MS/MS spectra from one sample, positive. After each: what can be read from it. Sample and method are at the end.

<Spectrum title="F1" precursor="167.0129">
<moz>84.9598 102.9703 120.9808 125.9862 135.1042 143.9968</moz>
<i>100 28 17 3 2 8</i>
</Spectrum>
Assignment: Reads as inorganic or metal-containing ion. Retention time: 403 s.

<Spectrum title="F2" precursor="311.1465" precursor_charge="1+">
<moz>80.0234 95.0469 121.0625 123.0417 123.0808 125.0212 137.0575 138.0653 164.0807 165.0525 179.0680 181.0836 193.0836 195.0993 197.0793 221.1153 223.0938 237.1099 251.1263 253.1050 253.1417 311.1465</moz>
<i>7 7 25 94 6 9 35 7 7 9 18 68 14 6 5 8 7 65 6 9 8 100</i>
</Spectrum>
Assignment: Likely formula C14H24O6 ([M+Na]+, ion C14H24NaO6+). Retention time: 406 s.
Assigned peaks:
- 311.1465 = C14H24NaO6+ precursor
- 253.1417 = C12H22NaO4+ (C2H2O2 lost)
- 253.1050 = C11H18NaO5+ (C3H6O lost)
- 251.1263 = C12H20NaO4+ (C2H4O2 lost)
- 237.1099 = C11H18NaO4+ (C3H6O2 lost)
- 223.0938 = C10H16NaO4+ (C4H8O2 lost)
- 221.1153 = C11H18NaO3+ (C3H6O3 lost)
- 197.0793 = C8H14NaO4+ (C6H10O2 lost)
- 195.0993 = C9H16NaO3+ (C5H8O3 lost)
- 193.0836 = C9H14NaO3+ (C5H10O3 lost)
- 181.0836 = C8H14NaO3+ (C6H10O3 lost)
- 179.0680 = C8H12NaO3+ (C6H12O3 lost)
- 165.0525 = C7H10NaO3+ (C7H14O3 lost)
- 137.0575 = C6H10NaO2+ (C8H14O4 lost)
- 125.0212 = C4H6NaO3+ (C10H18O3 lost)
- 123.0808 = C8H11O+ (C6H13NaO5 lost)
- 123.0417 = C5H8NaO2+ (C9H16O4 lost)
- 121.0625 = C6H10NaO+ (C8H14O5 lost)
- 95.0469 = C4H8NaO+

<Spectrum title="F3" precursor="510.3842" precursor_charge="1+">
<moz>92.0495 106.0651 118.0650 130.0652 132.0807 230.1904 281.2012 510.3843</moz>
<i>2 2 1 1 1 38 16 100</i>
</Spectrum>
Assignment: Ranked ion formulas (unconfirmed): C35H48N3+ (score 0.28, explains 100%). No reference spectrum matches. Retention time: 407 s.

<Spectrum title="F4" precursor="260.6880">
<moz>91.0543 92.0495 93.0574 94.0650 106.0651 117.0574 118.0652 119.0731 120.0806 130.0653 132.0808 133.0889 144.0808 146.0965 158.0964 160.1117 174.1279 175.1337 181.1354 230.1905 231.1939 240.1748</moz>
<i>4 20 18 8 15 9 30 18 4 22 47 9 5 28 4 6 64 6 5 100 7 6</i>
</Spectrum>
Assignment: No confident formula. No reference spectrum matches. Retention time: 406 s.

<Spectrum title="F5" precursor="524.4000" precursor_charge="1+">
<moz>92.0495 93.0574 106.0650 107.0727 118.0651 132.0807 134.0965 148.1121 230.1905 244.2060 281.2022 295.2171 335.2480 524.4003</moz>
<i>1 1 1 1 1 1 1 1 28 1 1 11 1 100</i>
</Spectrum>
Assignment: Tentative composition C36H50N3+. Class: Pyridines and derivatives. Retention time: 405 s.
Assigned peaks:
- 524.4003 = C36H50N3+ precursor
- 295.2171 = C20H27N2+
- 244.2060 = C17H26N+
- 230.1905 = C16H24N+
- 106.0650 = C7H8N+
- 92.0495 = C6H6N+
Possible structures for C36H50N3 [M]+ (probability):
- C(=CCc1cccnc1)CCCCCCCC[n+]1cccc(CCCCCCC=CCCc2cccnc2)c1: 0.12
- none of these: 0.88

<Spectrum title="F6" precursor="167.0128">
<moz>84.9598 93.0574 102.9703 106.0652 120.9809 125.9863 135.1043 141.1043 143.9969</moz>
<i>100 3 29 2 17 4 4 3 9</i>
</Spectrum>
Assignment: Reads as inorganic or metal-containing ion. Retention time: 397 s.

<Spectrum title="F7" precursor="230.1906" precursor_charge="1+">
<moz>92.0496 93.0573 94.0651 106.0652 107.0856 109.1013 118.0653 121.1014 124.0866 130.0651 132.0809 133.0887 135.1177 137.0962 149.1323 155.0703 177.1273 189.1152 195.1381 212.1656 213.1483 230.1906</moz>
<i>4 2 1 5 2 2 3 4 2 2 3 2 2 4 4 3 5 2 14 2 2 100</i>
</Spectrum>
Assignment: Tentative composition C16H24N+. Retention time: 402 s.
Assigned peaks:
- 230.1906 = C16H24N+ precursor
- 149.1323 = C11H17+ (C5H7N lost)
- 135.1177 = C10H15+ (C6H9N lost)
- 132.0809 = C9H10N+ (C7H14 lost)
- 130.0651 = C9H8N+ (C7H16 lost)
- 121.1014 = C9H13+ (C7H11N lost)
- 118.0653 = C8H8N+ (C8H16 lost)
- 109.1013 = C8H13+ (C8H11N lost)
- 107.0856 = C8H11+ (C8H13N lost)
- 106.0652 = C7H8N+ (C9H16 lost)
- 94.0651 = C6H8N+ (C10H16 lost)
- 93.0573 = C6H7N+•
- 92.0496 = C6H6N+ (C10H18 lost)

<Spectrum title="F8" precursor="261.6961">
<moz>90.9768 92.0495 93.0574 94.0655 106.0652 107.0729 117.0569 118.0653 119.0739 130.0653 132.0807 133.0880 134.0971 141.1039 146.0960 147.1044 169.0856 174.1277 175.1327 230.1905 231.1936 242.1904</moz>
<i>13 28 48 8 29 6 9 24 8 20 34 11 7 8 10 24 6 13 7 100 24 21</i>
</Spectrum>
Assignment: No confident formula. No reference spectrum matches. Retention time: 404 s.

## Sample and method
Organism listed for the study: Coral
MS platform: Q Exactive
Study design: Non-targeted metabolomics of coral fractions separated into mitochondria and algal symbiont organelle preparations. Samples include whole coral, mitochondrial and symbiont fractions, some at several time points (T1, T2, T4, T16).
Data set: Coral Organelles
Keywords: Coral, non-targted metabolomics
